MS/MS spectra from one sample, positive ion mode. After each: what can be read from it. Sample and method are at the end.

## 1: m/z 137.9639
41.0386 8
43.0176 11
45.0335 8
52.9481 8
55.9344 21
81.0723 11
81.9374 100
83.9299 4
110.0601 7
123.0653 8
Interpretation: Reads as inorganic or metal-containing ion.

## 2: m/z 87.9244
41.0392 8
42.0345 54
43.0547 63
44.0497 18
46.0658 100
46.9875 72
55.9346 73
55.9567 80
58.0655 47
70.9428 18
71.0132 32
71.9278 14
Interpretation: No confident match or formula.

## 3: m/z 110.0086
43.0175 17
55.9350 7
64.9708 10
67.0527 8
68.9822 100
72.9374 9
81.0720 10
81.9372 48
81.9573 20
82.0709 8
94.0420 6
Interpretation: Reads as inorganic or metal-containing ion.

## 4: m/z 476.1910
69.0700 10 C5H9+
86.0969 23 C5H12N+
100.1119 7 C6H14N+
112.0756 63 C6H10NO+
164.1055 17 C10H14NO+
169.0643 6 C12H9O+
173.0603 9 C11H9O2+
187.0743 13 C12H11O2+
197.0574 6
215.0689 90 C13H11O3+
300.1573 100 C18H22NO3+ loss of C6H8O6
301.1608 11
476.1904 31 C24H30NO9+ precursor
Interpretation: C24H30NO9+; most likely C24H29NO9 as [M+H]+. No structure assigned.

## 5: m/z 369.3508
57.0695 27 C4H9+
71.0863 31 C5H11+
81.0699 49 C6H9+
95.0851 33 C7H11+
106.0630 21
109.1002 31 C8H13+
135.1161 34 C10H15+
147.1152 64 C11H15+
149.1317 35 C11H17+
161.1314 72 C12H17+
163.1491 39 C12H19+
189.1621 31 C14H21+ loss of C13H24
287.2690 15
369.3485 100 C27H45+ precursor
Interpretation: [M+H-H2O]+ of C27H46O; probably Cholesterol, CC(C)CCCC(C)C1CCC2C3CC=C4CC(O)CCC4(C)C3CCC12C or a near isomer. Likely class: Steroids and steroid derivatives.
Possible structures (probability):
  5-beta-cholestan-3-beta,6-beta-diol, CC(C)CCCC(C)C1CCC2C3CC(O)C4CC(O)CCC4(C)C3CCC12C as [M+H-2H2O]+: 9%
  Cholesterol, CC(C)CCCC(C)C1CCC2C3CC=C4CC(O)CCC4(C)C3CCC12C as [M+H-H2O]+: 6%
  CC(C)CCCCCC1CCC2C3CC=C4CC(O)CCC4(C)C3CCC12C as [M+H-H2O]+: 5%
  5beta-cholestane-3alpha,7alpha-diol, CC(C)CCCC(C)C1CCC2C3C(O)CC4CC(O)CCC4(C)C3CCC12C as [M+H-2H2O]+: 3%
  none of these: 77%

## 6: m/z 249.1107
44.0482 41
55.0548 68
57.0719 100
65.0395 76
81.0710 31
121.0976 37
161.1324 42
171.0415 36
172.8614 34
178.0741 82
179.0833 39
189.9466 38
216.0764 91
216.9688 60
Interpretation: Small ions: 161.1324 C12H17+, 65.0395 C5H5+, 55.0548 C4H7+, 44.0482 C2H6N+.

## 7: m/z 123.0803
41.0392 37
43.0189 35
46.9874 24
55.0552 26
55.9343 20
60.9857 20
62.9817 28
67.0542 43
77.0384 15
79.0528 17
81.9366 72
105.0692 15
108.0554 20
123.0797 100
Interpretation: C8H11O+; most likely C8H10O as [M+H]+. No structure assigned.

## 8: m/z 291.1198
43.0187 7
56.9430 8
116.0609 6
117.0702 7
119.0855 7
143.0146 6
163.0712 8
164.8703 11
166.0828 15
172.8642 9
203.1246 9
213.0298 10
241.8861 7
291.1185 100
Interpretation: Small ions: 119.0855 C9H11+, 117.0702 C9H9+, 43.0187 C2H3O+.

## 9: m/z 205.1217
85.0634 7 C5H9O+ loss of C8H8O
88.9772 9
107.0487 100 C7H7O+ loss of C6H10O
116.0593 8
117.0691 7 C9H9+ loss of C4H8O2
118.1199 7
122.0599 9
135.0803 53 C9H11O+ loss of C4H6O
144.8643 16
159.0787 34
163.1081 13
177.0932 20
187.1077 9
205.1189 7
Interpretation: C13H17O2+; most likely C13H16O2 as [M+H]+. No structure assigned.

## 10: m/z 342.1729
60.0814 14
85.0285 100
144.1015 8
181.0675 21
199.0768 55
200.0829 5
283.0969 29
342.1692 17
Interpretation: Small ions: 85.0285 C4H5O2+, 60.0814 C3H10N+.

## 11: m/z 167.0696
43.0544 28 C3H7+ loss of C6H4O3
45.0339 65 C2H5O+ loss of C7H6O2
52.0305 59
55.0176 51 C3H3O+ loss of C6H8O2
55.0541 52 C4H7+ loss of C5H4O3
77.0386 100 C6H5+ loss of C3H6O3
79.0553 95 C6H7+ loss of C3H4O3
93.0679 41
108.0544 30
121.1001 44
125.0221 95 C6H5O3+ loss of C3H6
138.0281 31
149.1164 65
165.0706 34
Interpretation: C9H11O3+; most likely C9H10O3 as [M+H]+. No structure assigned.

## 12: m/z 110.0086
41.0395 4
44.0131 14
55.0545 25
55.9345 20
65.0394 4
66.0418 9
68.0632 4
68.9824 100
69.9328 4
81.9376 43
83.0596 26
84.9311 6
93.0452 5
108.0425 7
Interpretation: Reads as inorganic or metal-containing ion.

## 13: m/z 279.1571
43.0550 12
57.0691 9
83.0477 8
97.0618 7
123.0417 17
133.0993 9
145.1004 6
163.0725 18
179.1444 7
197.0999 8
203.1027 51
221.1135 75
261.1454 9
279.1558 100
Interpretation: Tentative formulas, best first: C14H24NaO4+, score 0.15; C11H23N2O6+, score 0.09. Precursor loses H2O to 261.1454, C6H10O4 to 133.0993. Small ions: 57.0691 C4H9+, 43.0550 C3H7+.

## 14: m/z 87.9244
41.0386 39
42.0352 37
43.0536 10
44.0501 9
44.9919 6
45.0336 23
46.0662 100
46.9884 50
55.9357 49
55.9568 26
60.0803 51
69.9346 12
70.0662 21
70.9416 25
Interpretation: Reads as inorganic or metal-containing ion. This scan alone may not settle the call.

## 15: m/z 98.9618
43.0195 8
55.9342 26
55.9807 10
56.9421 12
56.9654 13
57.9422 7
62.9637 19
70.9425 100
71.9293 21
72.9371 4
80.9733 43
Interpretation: Reads as inorganic or metal-containing ion.

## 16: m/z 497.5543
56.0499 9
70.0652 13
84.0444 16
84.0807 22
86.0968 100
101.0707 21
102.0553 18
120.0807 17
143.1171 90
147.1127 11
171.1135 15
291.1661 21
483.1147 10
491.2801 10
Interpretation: Small ions: 120.0807 C8H10N+, 102.0553 C4H8NO2+, 101.0707 C4H9N2O+, 86.0968 C5H12N+, 84.0807 C5H10N+, 84.0444 C4H6NO+, 70.0652 C4H8N+, 56.0499 C3H6N+.

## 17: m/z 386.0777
43.0178 4 C2H3O+
111.1154 9
119.0603 100
136.0753 7
140.0669 4 C5H9F3N+
195.9660 5
204.0619 9
205.0700 18
220.0566 6
222.0690 10
279.8225 6
322.1112 21
386.0762 54 C16H15F3N3O3S+ precursor
Interpretation: Likely Cc1c(OCC(F)(F)F)ccnc1CS(=O)(=O)c1nc2ccccc2[nH]1 (C16H14F3N3O3S, [M+H]+). Likely class: Benzimidazoles.
Possible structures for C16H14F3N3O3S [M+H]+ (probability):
  Cc1c(OCC(F)(F)F)ccnc1CS(=O)(=O)c1nc2ccccc2[nH]1: 82%
  Cc1c(OCC(F)(F)F)cc[n+]([O-])c1CS(=O)c1nc2ccccc2[nH]1: 6%
  none of these: 12%

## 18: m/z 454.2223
91.0532 24 C7H7+ benzyl/tropylium
105.0696 30 C8H9+
117.0705 23 C9H9+
184.0972 5 C9H14NO3+
185.0546 6
191.0828 12
193.0957 5
210.0865 5
233.1307 100 C18H17+ (piece *CCC=C1c2ccccc2CCc2ccccc21)
278.1893 69 C20H24N+ loss of C6H8O6
279.1530 6
279.1883 5
334.0338 7
454.2229 33 C26H32NO6+ precursor
Interpretation: Likely C[N+](C)(CCC=C1c2ccccc2CCc2ccccc21)C1OC(C(=O)[O-])C(O)C(O)C1O (C26H31NO6, [M+H]+).
Possible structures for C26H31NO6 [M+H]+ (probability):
  C[N+](C)(CCC=C1c2ccccc2CCc2ccccc21)C1OC(C(=O)[O-])C(O)C(O)C1O: 74%
  none of these: 26%

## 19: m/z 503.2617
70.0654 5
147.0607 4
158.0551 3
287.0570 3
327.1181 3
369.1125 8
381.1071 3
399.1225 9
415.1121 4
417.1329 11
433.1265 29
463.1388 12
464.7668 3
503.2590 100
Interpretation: Small ions: 70.0654 C4H8N+.

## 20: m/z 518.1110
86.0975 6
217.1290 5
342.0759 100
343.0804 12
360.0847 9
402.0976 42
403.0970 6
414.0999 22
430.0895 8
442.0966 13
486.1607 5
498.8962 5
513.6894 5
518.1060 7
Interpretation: Precursor loses C6H8O6 to 342.0759. Small ions: 86.0975 C5H12N+.

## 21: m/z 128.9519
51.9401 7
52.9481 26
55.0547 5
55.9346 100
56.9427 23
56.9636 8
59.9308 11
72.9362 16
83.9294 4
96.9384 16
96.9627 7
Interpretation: Reads as inorganic or metal-containing ion.

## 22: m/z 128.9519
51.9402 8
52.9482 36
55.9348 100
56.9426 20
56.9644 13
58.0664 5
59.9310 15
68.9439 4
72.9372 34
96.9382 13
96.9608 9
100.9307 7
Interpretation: Reads as inorganic or metal-containing ion.

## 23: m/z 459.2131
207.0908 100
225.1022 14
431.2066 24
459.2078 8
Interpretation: Tentative formulas, best first: C24H31N2O7+, score 0.33.

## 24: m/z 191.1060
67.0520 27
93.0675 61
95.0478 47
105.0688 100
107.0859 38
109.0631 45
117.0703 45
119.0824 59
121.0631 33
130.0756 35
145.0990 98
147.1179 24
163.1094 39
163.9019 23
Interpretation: C12H15O2+; most likely C12H14O2 as [M+H]+. No structure assigned.

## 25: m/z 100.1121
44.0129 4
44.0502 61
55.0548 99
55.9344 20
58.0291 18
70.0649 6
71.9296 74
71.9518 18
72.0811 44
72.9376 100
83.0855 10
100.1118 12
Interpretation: C6H14N+; most likely C6H13N as [M+H]+. No structure assigned.

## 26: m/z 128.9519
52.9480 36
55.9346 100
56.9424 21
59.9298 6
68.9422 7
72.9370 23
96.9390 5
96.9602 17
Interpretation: Reads as inorganic or metal-containing ion.

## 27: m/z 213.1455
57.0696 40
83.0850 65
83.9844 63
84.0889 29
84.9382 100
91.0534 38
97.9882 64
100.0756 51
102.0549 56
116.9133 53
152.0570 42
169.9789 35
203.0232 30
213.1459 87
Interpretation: Small ions: 57.0696 C4H9+.

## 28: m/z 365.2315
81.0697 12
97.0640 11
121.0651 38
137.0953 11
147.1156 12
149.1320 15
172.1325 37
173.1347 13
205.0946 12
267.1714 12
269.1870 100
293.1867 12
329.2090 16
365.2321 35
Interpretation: Ion formula probably C21H33O5+. Some main peaks are unassigned, so the spectrum may be mixed.

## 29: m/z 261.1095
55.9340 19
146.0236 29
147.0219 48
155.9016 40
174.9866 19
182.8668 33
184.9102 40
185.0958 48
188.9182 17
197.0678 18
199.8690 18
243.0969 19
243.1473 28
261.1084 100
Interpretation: Ion formula probably C13H18NaO4+. Some main peaks are unassigned, so the spectrum may be mixed.

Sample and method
Organism or sample type: Homo sapiens
Acquired on: 6545 Q-TOF LC/MS
Study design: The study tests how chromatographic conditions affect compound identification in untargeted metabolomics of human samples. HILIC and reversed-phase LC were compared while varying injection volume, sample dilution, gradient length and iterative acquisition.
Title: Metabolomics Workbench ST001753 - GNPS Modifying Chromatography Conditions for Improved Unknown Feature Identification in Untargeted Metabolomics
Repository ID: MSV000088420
